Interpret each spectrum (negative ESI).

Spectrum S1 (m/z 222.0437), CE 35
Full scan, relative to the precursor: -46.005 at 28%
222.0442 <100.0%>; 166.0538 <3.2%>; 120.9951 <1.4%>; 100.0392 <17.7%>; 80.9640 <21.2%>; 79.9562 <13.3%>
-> Ion formula probably C7H12NO5S-. Another ion of the same compound would help confirm this. Observed at 2.9 min.

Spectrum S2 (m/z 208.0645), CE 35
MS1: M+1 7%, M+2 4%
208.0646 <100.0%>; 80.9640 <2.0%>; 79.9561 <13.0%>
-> Ion formula probably C7H14NO4S-. Another ion of the same compound would help confirm this. Observed at 2.9 min.

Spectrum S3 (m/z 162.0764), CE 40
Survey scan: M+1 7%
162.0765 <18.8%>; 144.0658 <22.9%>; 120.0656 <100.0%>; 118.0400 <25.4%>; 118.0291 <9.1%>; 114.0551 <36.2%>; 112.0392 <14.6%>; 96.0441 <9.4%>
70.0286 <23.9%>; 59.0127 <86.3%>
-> Precursor loses H2O to 144.0658, C2H2O to 120.0656. Observed at 3.0 min.

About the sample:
Organism or sample type: Mus musculus
MS platform: Thermo Q Exactive Orbitrap
Study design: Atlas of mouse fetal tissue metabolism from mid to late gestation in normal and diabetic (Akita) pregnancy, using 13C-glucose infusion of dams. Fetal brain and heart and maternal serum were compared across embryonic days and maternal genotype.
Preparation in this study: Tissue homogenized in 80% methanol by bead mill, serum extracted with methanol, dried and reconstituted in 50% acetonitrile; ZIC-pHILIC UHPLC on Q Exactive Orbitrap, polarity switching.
Run details: time: embryonic day 10; treatment: 13C-glucose infusion of dam for 3 hours; genotype: Akita diabetic dam; material: fetal heart; health: diabetic pregnancy (hyperglycemic)
Title: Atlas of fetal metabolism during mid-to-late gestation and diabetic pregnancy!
